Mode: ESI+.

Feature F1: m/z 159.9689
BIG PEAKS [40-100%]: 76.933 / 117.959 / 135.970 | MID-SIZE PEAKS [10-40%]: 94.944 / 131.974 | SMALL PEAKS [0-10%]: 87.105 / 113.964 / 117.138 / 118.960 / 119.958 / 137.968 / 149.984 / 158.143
Likely inorganic or metal-containing ion. Retention time: 302 s.

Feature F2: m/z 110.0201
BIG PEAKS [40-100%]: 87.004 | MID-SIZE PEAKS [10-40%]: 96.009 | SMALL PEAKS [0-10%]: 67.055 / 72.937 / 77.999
Likely magnesium adduct ion: MgC2H4N3O+. This scan alone may not settle the call. Retention time: 280 s.

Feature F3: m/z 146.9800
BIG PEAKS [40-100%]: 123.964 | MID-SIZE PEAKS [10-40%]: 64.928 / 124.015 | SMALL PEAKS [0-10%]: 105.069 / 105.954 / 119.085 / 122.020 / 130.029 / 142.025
Likely inorganic or metal-containing ion. This scan alone may not settle the call. Retention time: 283 s.

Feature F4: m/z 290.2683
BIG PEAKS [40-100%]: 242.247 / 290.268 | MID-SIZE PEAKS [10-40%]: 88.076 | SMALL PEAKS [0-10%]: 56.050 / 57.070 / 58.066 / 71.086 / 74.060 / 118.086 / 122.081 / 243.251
Ion C16H36NO3+, likely [M+H]+ of C16H35NO3; structure open. Retention time: 305 s.
Annotated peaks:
- 290.268 C16H36NO3+ (precursor)
- 242.247 C15H32NO+ (loss of CH4O2)
- 122.081 C4H12NO3+
- 118.086 C5H12NO2+
- 88.076 C4H10NO+
- 74.060 C3H8NO+
- 58.066 C3H8N+
- 57.070 C4H9+
- 56.050 C3H6N+
Ranked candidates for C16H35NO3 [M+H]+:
- N,N-bis(2-hydroxyethyl)dodecan-1-amine oxide, CCCCCCCCCCCC[N+]([O-])(CCO)CCO: 0.49
- not listed: 0.51

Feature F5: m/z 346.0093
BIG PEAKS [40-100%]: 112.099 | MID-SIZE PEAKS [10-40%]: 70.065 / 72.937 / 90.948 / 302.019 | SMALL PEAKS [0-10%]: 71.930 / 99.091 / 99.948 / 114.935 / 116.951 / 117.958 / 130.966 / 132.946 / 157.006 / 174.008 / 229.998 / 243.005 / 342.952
Likely iron adduct ion: FeC10H14N2O8+. Retention time: 308 s.

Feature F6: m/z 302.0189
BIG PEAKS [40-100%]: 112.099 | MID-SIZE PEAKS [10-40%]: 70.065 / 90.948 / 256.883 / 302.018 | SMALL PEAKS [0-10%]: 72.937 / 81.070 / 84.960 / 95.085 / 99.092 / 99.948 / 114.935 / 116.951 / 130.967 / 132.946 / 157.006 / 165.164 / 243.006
Small ions: 99.092 C5H11N2+, 95.085 C7H11+, 70.065 C4H8N+. Possible markers: 70.065 (proline immonium). Retention time: 310 s.

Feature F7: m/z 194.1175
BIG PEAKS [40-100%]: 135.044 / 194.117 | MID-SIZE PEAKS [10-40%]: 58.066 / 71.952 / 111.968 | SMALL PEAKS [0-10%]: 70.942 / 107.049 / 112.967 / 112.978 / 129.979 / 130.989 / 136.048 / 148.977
Ion C11H16NO2+, likely [M]+ of C11H16NO2; structure open. Retention time: 284 s.
Annotated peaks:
- 194.117 C11H16NO2+ (precursor)
- 135.044 C8H7O2+ (loss of C3H9N)
- 107.049 C7H7O+ (loss of C4H9NO)
- 58.066 C3H8N+
Ranked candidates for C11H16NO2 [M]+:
- (4-carboxyphenyl)methyl-trimethylazanium, C[N+](C)(C)Cc1ccc(C(=O)O)cc1: 0.48
- (3-carboxyphenyl)methyl-trimethylazanium, C[N+](C)(C)Cc1cccc(C(=O)O)c1: 0.03
- not listed: 0.49

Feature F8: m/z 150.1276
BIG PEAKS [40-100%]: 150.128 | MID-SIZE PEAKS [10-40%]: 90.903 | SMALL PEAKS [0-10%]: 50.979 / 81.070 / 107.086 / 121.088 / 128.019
Tentative composition C10H16N+. Retention time: 305 s.

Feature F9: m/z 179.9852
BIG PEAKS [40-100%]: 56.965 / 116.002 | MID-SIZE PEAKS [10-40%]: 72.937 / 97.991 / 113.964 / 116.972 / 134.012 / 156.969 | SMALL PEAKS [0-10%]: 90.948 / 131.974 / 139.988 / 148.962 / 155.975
Likely inorganic or metal-containing ion. Retention time: 285 s.

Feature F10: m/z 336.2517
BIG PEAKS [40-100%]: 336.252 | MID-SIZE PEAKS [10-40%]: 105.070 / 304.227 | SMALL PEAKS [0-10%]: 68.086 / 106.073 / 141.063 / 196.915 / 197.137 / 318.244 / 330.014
Tentative composition C20H34NO3+. This scan alone may not settle the call. Retention time: 298 s.
Annotated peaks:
- 336.252 C20H34NO3+ (precursor)
- 304.227 C19H30NO2+ (loss of CH4O)
- 105.070 C8H9+

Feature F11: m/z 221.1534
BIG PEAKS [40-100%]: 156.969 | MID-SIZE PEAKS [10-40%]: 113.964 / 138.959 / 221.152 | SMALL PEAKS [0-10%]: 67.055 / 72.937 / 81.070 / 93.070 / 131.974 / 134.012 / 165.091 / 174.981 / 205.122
Composition C14H21O2+; not identified further. This scan alone may not settle the call. Some main peaks are unassigned, so the spectrum may be mixed. Retention time: 300 s.

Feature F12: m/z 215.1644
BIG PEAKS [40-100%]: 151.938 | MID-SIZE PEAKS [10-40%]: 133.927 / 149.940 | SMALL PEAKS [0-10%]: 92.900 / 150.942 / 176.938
Likely inorganic or metal-containing ion. Retention time: 282 s.

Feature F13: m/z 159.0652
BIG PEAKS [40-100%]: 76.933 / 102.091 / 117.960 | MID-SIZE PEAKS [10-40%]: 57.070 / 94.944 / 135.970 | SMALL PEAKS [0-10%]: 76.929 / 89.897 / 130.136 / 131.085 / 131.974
Likely inorganic or metal-containing ion. Retention time: 283 s.

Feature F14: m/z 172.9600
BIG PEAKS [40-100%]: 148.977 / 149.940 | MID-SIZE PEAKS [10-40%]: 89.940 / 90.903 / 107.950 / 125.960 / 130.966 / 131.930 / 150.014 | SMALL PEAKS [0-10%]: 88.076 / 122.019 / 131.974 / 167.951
Likely inorganic or metal-containing ion. Retention time: 306 s.

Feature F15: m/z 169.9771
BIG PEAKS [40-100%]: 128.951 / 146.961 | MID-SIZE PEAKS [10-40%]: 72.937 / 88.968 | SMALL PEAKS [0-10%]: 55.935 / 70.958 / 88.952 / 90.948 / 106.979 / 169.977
Likely inorganic or metal-containing ion. Retention time: 300 s.

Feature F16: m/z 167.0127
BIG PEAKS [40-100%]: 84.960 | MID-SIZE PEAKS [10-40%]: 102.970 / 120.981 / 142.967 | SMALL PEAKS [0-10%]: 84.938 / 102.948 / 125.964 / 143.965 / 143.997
Likely inorganic or metal-containing ion. Retention time: 288 s.

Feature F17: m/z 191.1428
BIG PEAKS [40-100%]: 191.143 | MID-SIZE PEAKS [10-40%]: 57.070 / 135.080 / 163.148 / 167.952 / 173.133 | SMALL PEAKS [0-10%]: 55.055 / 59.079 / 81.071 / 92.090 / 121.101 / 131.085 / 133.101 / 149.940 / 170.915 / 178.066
Ion C13H19O+, likely [M+H]+ of C13H18O; structure open. Retention time: 292 s.
Annotated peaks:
- 191.143 C13H19O+ (precursor)
- 173.133 C13H17+ (loss of H2O)
- 163.148 C12H19+ (loss of CO)
- 135.080 C9H11O+ (loss of C4H8)
- 133.101 C10H13+ (loss of C3H6O)
- 131.085 C10H11+ (loss of C3H8O)
- 121.101 C9H13+ (loss of C4H6O)
- 81.071 C6H9+
- 57.070 C4H9+
- 55.055 C4H7+
Ranked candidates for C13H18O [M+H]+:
- 2-tert-butyl-4,6-dimethylbenzaldehyde, Cc1cc(C)c(C=O)c(C(C)(C)C)c1: 0.06
- 2-tert-butyl-4,5-dimethylbenzaldehyde, Cc1cc(C=O)c(C(C)(C)C)cc1C: 0.05
- not listed: 0.89

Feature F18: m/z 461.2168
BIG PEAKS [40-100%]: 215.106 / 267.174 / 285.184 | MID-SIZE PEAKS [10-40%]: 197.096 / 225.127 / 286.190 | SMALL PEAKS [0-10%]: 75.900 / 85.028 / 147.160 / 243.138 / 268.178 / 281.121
Ion C25H33O8+, likely [M+H]+ of C25H32O8; structure open. Retention time: 292 s.
Annotated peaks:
- 285.184 C19H25O2+
- 267.174 C19H23O+
- 243.138 C16H19O2+
- 225.127 C16H17O+
- 215.106 C14H15O2+
- 197.096 C14H13O+
- 85.028 C4H5O2+

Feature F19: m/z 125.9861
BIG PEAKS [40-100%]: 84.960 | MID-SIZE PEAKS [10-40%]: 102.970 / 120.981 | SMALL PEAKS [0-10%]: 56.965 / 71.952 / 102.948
Likely calcium adduct ion: CaC3H4NO2+. Retention time: 298 s.

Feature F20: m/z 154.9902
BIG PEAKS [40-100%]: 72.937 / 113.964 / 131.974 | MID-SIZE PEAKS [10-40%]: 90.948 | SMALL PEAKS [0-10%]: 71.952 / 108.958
Likely inorganic or metal-containing ion. Retention time: 280 s.

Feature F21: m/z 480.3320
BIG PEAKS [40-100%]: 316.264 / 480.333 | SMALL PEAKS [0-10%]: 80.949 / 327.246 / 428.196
Tentative composition C27H46NO6+. Retention time: 284 s.
Annotated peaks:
- 480.333 C27H46NO6+ (precursor)
- 316.264 C21H34NO+

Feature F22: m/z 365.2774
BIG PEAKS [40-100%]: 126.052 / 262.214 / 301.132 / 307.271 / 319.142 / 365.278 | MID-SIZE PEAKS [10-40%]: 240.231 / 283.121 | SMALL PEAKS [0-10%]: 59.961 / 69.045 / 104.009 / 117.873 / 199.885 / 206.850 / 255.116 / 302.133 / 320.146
Tentative composition C19H38N2NaO3+. Retention time: 294 s.
Annotated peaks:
- 365.278 C19H38N2NaO3+ (precursor)
- 307.271 C17H36N2NaO+ (loss of C2H2O2)
- 262.214 C15H29NNaO+
- 240.231 C15H30NO+
- 126.052 C4H9NNaO2+
- 69.045 C3H5N2+

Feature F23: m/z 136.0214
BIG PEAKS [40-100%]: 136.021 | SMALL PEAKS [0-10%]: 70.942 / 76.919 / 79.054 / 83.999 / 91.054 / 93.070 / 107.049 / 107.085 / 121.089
Tentative composition C7H6NS+. This scan alone may not settle the call. Retention time: 293 s.

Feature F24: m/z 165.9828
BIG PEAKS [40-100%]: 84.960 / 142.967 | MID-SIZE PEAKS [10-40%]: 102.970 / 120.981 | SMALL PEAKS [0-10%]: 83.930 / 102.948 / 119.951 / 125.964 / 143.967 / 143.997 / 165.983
Likely inorganic or metal-containing ion. Retention time: 295 s.

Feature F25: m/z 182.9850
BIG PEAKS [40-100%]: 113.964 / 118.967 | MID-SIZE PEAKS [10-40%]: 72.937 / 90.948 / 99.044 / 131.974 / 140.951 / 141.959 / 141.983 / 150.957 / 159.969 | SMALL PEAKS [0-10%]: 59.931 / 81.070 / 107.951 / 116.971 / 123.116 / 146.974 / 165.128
Likely inorganic or metal-containing ion. Retention time: 304 s.

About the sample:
Organism: Homo sapiens
Acquired on: Q Exactive
Sample: extract: methanol-water (4:1); material: blood plasma; method: C18 positive mode Q Exactive; sampling clock time: 23:15; time: Visit2; clinical group: sleep deprivation
Title: ONR Primary - Human-Plasma
Tags: GNPS, metabolomics, sleep, humans
